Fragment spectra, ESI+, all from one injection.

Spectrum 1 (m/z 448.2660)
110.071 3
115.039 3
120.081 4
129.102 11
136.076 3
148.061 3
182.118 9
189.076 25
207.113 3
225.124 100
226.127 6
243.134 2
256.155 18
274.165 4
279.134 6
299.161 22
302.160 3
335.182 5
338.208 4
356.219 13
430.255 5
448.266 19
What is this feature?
Likely formula C20H37N3O8 ([M+H]+, ion C20H38N3O8+). A better scan would help confirm this. Estimated probability 0.79. RT = 137 s

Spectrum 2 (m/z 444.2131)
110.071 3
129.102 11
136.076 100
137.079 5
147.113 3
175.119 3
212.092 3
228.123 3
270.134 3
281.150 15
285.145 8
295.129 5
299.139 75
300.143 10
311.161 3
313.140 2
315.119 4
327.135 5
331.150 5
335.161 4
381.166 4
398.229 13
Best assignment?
Tentatively Tyr-Tyr-Val, CC(C)C(NC(=O)C(Cc1ccc(O)cc1)NC(=O)C(N)Cc1ccc(O)cc1)C(=O)O or a related isomer (C23H29N3O6, [M+H]+). Estimated probability 0.53. RT = 139 s.
Possible structures for C23H29N3O6 [M+H]+ (probability): Tyr-Tyr-Val, CC(C)C(NC(=O)C(Cc1ccc(O)cc1)NC(=O)C(N)Cc1ccc(O)cc1)C(=O)O 53%; not listed 47%

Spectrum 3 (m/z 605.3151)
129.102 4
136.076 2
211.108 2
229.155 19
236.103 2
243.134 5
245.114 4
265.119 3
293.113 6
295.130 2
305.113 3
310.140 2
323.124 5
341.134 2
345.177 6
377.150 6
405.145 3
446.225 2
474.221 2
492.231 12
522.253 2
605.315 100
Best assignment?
Not annotated. RT = 135 s

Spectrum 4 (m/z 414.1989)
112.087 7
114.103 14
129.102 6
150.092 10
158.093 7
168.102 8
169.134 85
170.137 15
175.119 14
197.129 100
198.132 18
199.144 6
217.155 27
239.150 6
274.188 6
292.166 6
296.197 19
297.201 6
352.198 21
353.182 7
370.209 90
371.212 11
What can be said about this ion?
Tentative composition C20H29N3NaO5+. This ion alone may not settle the call. Estimated probability 0.61. RT = 129 s

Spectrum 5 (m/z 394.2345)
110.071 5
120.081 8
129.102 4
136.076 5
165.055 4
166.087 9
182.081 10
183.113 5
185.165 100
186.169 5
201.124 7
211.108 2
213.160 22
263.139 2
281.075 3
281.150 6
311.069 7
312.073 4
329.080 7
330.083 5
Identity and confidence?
Tentatively Val-Leu-Tyr, CC(C)CC(NC(=O)C(N)C(C)C)C(=O)NC(Cc1ccc(O)cc1)C(=O)O or a related isomer (C20H31N3O5, [M+H]+). Estimated probability 0.52. RT = 137 s

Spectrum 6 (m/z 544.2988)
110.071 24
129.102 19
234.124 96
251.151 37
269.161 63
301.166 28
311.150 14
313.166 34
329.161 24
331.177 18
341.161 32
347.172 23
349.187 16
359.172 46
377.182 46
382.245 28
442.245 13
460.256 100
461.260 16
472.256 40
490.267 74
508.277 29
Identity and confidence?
Assigned ions: 490.267 C24H36N5O6+, 234.124 C12H16N3O2+. Tentative composition C24H42N5O9+. Estimated probability 0.55. RT = 127 s

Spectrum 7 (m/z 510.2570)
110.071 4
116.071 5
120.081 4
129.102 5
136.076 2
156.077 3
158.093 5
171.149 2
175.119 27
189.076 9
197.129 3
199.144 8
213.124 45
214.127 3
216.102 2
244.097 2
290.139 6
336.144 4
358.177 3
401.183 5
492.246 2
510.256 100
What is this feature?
Ranked ion formulas (unconfirmed): C23H36N5O8+ 0.26. Low-mass fragments fit 158.093 C6H12N3O2+, 156.077 C6H10N3O2+, 116.071 C5H10NO2+, 110.071 C5H8N3+. RT = 133 s

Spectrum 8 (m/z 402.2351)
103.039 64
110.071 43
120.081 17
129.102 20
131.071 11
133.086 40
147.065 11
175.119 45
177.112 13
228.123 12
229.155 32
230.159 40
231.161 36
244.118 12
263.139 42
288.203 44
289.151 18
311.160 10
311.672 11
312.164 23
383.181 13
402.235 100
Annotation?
Likely formula C17H31N5O6 ([M+H]+, ion C17H32N5O6+). A better scan would help confirm this. Estimated probability 0.91. RT = 136 s

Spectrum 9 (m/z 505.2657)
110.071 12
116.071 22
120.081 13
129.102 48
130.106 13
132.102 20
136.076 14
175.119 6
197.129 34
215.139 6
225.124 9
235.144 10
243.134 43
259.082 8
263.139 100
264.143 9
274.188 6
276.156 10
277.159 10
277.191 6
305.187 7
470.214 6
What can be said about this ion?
Likely formula C25H36N4O7 ([M+H]+, ion C25H37N4O7+). Estimated probability 0.90. RT = 131 s

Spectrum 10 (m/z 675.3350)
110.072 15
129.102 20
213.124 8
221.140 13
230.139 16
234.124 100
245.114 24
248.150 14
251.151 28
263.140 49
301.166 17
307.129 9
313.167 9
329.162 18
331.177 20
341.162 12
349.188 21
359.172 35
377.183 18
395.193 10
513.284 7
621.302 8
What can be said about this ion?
Fragments: 359.172 C18H23N4O4+, 263.140 C14H19N2O3+, 234.124 C12H16N3O2+. Tentative composition C32H47N6O10+. Estimated probability 0.53. RT = 139 s

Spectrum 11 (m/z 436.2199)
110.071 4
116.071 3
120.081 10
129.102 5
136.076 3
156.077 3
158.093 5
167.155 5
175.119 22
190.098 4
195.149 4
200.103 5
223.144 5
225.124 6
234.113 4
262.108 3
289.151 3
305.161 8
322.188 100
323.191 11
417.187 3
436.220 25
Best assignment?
Peaks explained: 322.188 C15H24N5O3+, 305.161 C15H21N4O3+, 225.124 C11H17N2O3+, 175.119 C6H15N4O2+. Tentative composition C20H30N5O6+. Estimated probability 0.77. RT = 132 s

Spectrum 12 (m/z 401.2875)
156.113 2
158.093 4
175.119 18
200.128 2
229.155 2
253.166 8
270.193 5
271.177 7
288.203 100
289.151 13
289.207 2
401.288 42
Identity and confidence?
Fragment formulas: 288.203 C12H26N5O3+, 271.177 C12H23N4O3+, 270.193 C12H24N5O2+, 253.166 C12H21N4O2+, 175.119 C6H15N4O2+. [M+H]+ of C18H36N6O4; probably leucylisoleucylarginine, CCC(C)C(NC(=O)C(N)CC(C)C)C(=O)NC(CCCN=C(N)N)C(=O)O or a near isomer. Estimated probability 0.74. RT = 128 s

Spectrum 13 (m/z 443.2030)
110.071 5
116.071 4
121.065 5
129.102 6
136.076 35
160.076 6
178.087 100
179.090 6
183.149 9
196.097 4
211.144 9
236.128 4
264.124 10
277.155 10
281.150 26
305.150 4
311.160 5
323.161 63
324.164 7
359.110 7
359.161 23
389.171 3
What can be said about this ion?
Likely formula C20H30N2O9 ([M+H]+, ion C20H31N2O9+). Estimated probability 0.88. RT = 129 s

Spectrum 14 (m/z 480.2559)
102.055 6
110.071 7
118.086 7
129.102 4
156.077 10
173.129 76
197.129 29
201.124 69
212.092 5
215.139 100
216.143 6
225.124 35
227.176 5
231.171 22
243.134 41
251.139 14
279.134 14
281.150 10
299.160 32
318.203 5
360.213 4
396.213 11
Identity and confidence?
Assigned ions: 299.160 C14H23N2O5+, 243.134 C11H19N2O4+, 225.124 C11H17N2O3+, 215.139 C10H19N2O3+, 201.124 C9H17N2O3+, 173.129 C8H17N2O2+. Likely formula C20H37N3O10 ([M+H]+, ion C20H38N3O10+). Estimated probability 0.85. RT = 133 s

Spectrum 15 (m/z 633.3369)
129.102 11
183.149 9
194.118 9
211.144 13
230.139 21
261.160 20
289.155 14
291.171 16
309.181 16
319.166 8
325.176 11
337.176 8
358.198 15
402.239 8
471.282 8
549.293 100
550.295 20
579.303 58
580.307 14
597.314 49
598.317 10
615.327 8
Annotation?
No annotation. RT = 129 s

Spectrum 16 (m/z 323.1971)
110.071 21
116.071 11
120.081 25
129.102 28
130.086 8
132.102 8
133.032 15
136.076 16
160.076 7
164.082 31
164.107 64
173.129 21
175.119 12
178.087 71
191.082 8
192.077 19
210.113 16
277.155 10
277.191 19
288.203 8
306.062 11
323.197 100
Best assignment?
Tentative composition C17H27N2O4+. Estimated probability 0.64. RT = 128 s

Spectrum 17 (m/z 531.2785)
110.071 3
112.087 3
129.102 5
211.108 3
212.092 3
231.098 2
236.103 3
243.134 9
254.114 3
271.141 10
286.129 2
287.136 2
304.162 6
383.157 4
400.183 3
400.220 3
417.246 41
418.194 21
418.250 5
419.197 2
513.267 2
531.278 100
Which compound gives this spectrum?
Tentative composition C25H40N4NaO7+. This ion alone may not settle the call. Estimated probability 0.58. RT = 137 s

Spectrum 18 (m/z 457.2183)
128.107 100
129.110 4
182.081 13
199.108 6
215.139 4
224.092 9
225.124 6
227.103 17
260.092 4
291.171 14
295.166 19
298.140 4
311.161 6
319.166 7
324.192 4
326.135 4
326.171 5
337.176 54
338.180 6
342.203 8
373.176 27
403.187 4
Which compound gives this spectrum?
Tentative composition C21H33N2O9+. Estimated probability 0.61. RT = 135 s

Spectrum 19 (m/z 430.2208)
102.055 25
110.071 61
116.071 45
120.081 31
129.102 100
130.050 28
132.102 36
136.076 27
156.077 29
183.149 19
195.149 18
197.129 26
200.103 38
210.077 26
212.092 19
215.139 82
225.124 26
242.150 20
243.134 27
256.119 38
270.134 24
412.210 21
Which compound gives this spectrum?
Losses from the precursor: H2O to 412.210. Low-mass fragments fit 156.077 C6H10N3O2+, 132.102 C6H14NO2+, 130.050 C5H8NO3+, 116.071 C5H10NO2+, 110.071 C5H8N3+, 102.055 C4H8NO2+. Often a marker: 110.071 (histidine immonium); isomers are possible. RT = 132 s

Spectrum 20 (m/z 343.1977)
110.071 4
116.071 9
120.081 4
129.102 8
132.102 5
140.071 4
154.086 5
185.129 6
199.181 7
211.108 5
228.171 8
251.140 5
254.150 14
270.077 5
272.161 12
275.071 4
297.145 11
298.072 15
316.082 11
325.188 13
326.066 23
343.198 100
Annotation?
Tentative composition C15H27N4O5+. A better scan would help confirm this. Estimated probability 0.86. RT = 129 s

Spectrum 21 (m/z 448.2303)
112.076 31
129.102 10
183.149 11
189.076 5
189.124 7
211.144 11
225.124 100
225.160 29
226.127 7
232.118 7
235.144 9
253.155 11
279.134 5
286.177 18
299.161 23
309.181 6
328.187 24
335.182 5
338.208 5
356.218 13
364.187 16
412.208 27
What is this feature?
Peaks explained: 412.208 C19H30N3O7+, 328.187 C15H26N3O5+, 299.161 C14H23N2O5+, 225.160 C12H21N2O2+, 225.124 C11H17N2O3+, 112.076 C6H10NO+. Likely formula C19H33N3O9 ([M+H]+, ion C19H34N3O9+). Estimated probability 0.81. RT = 132 s

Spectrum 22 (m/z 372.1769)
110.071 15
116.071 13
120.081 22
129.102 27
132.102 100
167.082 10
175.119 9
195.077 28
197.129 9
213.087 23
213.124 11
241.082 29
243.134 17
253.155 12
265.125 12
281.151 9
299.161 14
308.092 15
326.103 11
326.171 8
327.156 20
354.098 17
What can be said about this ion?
Likely formula C16H25N3O7 ([M+H]+, ion C16H26N3O7+). Estimated probability 0.71. RT = 138 s.
Possible structures (probability): CCC(C)C(NC(=O)C(CCC(=O)O)NC(=O)C1CCC(=O)N1)C(=O)O as [M+H]+ (in silico) 5%; Glu-Glu-Leu, CC(C)CC(NC(=O)C(CCC(=O)O)NC(=O)C(N)CCC(=O)O)C(=O)O as [M+H-H2O]+ 4%; CC(C)CC(NC(=O)C(CCC(=O)O)NC(=O)C1CCC(=O)N1)C(=O)O as [M+H]+ (in silico) 3%; not listed 88%

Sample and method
Sample origin: Rhizobacter sp. OV335
Mass spectrometer: Q Exactive
Study design: Bacterial isolates from Populus trees were each grown in R2A medium, and their culture supernatants were profiled by LC-MS/MS. The study surveys the metabolite output of 153 isolates, with culture medium blanks as controls.
Material: culture supernatant
Medium: R2A
Method: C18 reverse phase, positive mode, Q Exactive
Extract: methanol-water (1:1)
Strain: Rhizobacter sp. OV335
Study: Populus trees 153 microbial isolates
Keywords: Populus tree, Plant-microbiome
